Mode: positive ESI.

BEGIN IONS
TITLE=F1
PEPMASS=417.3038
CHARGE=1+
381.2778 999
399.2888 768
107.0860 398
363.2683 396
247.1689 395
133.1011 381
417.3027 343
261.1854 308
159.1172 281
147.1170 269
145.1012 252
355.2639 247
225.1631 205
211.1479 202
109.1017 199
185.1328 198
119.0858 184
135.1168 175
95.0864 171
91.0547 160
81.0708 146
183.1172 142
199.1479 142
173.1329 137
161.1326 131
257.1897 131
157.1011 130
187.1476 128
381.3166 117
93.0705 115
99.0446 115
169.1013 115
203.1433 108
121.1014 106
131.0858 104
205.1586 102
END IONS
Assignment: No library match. No formula scored well. Small ions: 173.1329 C13H17+, 169.1013 C13H13+, 161.1326 C12H17+, 159.1172 C12H15+, 157.1011 C12H13+, 147.1170 C11H15+, 145.1012 C11H13+, 135.1168 C10H15+, 133.1011 C10H13+, 131.0858 C10H11+, 121.1014 C9H13+, 119.0858 C9H11+, 109.1017 C8H13+, 107.0860 C8H11+, 99.0446 C5H7O2+, 93.0705 C7H9+, 91.0547 C7H7+. Elutes at 420 s.

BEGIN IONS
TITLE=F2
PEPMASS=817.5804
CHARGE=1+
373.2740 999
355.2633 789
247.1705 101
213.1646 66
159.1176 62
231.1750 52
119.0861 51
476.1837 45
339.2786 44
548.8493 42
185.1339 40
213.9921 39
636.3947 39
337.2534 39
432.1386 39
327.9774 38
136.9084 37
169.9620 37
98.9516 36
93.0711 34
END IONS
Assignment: Ion formula probably C48H81O10+. Elutes at 455 s.
Structure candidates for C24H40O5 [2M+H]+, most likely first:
  cholic acid, CC(CCC(=O)O)C1CCC2C3C(O)CC4CC(O)CCC4(C)C3CC(O)C12C (0.30)
  other (0.70)
Peak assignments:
  373.2740 = C24H37O3+
  355.2633 = C24H35O2+
  247.1705 = C16H23O2+
  231.1750 = C16H23O+
  213.1646 = C16H21+
  159.1176 = C12H15+
  119.0861 = C9H11+

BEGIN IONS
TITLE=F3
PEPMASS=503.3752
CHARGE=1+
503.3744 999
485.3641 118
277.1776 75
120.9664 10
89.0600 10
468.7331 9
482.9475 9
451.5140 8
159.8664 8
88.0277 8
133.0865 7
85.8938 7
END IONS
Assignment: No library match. No formula scored well. Small ions: 133.0865 C6H13O3+, 89.0600 C4H9O2+. Elutes at 565 s.

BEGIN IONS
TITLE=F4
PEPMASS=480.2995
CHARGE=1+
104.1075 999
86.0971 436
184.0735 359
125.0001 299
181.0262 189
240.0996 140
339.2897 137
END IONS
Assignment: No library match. Ranked ion formulas (unconfirmed): C23H48NO5P2+ 0.09. Small ions: 104.1075 C5H14NO+, 86.0971 C5H12N+. Elutes at 571 s.

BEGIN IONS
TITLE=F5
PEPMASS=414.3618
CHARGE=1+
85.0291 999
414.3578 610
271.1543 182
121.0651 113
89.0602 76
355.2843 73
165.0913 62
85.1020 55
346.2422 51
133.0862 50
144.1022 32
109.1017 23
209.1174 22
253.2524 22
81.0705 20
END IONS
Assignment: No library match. No formula scored well. Small ions: 133.0862 C6H13O3+, 121.0651 C8H9O+, 89.0602 C4H9O2+, 85.1020 C6H13+, 85.0291 C4H5O2+. Elutes at 595 s.

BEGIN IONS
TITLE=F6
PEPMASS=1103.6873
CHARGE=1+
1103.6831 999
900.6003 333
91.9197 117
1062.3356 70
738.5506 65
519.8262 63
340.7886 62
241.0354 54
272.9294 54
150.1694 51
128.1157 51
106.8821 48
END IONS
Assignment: Ion formula C54H100N2NaO19+; adduct and structure open. Another ion of the same compound would help confirm this. Elutes at 628 s.

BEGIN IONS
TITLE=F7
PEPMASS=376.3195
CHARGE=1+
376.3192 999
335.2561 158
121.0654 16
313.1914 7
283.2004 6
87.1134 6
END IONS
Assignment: Ion formula probably C22H43NNaO2+. Another ion of the same compound would help confirm this. Elutes at 632 s.

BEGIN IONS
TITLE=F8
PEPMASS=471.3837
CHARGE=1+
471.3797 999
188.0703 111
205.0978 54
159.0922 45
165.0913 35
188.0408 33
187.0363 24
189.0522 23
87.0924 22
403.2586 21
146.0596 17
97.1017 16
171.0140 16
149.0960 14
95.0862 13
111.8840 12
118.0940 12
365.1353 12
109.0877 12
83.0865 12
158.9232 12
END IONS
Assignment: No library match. No formula scored well. Small ions: 159.0922 C10H11N2+, 97.1017 C7H13+, 95.0862 C7H11+, 87.0924 C4H11N2+. Elutes at 643 s.

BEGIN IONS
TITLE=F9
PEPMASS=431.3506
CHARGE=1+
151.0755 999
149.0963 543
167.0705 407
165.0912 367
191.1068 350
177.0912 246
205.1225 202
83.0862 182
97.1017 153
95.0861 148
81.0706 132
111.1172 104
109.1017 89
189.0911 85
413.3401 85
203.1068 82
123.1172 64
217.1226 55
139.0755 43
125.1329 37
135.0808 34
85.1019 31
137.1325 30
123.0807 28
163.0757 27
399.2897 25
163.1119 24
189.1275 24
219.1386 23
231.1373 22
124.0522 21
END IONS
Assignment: Ion formula probably C28H47O3+. A better scan would help confirm this. Elutes at 645 s.
Structure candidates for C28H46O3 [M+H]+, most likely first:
  CC(=CCC1=C(O)C(C)=C(C)C(=O)C1=O)CCCC(C)CCCC(C)CCCC(C)C (0.09)
  CC1=C(C)C2=C(CCC(C)(CCCC(C)CCCC(C)CCCC(C)C)O2)C(=O)C1=O (0.08)
  other (0.83)
Peak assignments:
  217.1226 = C14H17O2+
  205.1225 = C13H17O2+
  203.1068 = C13H15O2+
  191.1068 = C12H15O2+
  189.0911 = C12H13O2+
  177.0912 = C11H13O2+
  167.0705 = C9H11O3+
  165.0912 = C10H13O2+
  151.0755 = C9H11O2+
  149.0963 = C10H13O+
  139.0755 = C8H11O2+
  123.1172 = C9H15+
  111.1172 = C8H15+
  109.1017 = C8H13+
  97.1017 = C7H13+
  95.0861 = C7H11+
  83.0862 = C6H11+
  81.0706 = C6H9+

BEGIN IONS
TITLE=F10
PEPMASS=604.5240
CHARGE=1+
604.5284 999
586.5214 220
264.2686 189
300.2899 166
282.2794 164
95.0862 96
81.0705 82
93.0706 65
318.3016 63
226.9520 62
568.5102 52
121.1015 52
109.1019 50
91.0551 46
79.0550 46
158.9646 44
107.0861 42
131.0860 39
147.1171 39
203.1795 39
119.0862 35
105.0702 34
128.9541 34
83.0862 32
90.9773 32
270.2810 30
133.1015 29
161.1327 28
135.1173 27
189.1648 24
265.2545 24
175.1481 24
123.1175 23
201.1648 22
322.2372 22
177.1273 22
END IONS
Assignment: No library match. No formula scored well. Small ions: 161.1327 C12H17+, 147.1171 C11H15+, 135.1173 C10H15+, 133.1015 C10H13+, 131.0860 C10H11+, 123.1175 C9H15+, 121.1015 C9H13+, 119.0862 C9H11+, 109.1019 C8H13+, 107.0861 C8H11+, 105.0702 C8H9+, 95.0862 C7H11+, 93.0706 C7H9+, 91.0551 C7H7+, 83.0862 C6H11+, 81.0705 C6H9+, 79.0550 C6H7+. Elutes at 702 s.

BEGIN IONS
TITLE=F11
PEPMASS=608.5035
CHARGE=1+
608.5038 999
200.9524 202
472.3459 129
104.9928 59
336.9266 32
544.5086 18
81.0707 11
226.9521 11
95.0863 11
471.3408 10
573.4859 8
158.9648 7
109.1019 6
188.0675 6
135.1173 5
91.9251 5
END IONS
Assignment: Likely inorganic or metal-containing ion. A better scan would help confirm this. Elutes at 721 s.

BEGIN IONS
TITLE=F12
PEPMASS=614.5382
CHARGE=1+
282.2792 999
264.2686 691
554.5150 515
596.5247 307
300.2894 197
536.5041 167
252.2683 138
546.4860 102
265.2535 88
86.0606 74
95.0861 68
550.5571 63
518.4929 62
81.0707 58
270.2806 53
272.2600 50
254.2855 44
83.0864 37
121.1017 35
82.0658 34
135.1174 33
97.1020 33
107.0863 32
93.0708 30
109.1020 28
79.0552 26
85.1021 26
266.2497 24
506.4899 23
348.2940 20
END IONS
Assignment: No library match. Ranked ion formulas (unconfirmed): C36H72NO6+ 0.86. The first would be C36H71NO6 as [M+H]+. Assuming C36H72NO6+: main product ions: 596.5247 C36H70NO5+, 554.5150 C34H68NO4+, 536.5041 C34H66NO3+, 518.4929 C34H64NO2+, 300.2894 C18H38NO2+, 282.2792 C18H36NO+, 272.2600 C16H34NO2+, 270.2806 C17H36NO+, 265.2535 C18H33O+, 264.2686 C18H34N+, 254.2855 C17H36N+, 252.2683 C17H34N+, 95.0861 C7H11+, 86.0606 C4H8NO+, 81.0707 C6H9+. Elutes at 749 s.

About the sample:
Species: Mus musculus
Acquired on: Q Exactive
Study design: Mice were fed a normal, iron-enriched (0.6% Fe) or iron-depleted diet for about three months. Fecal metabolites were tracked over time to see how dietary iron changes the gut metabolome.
Treatment: iron-deficient diet
Extract: methanol-water (4:1)
Method: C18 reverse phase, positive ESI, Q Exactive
Material: feces
Time: day 75
Health: healthy
Project: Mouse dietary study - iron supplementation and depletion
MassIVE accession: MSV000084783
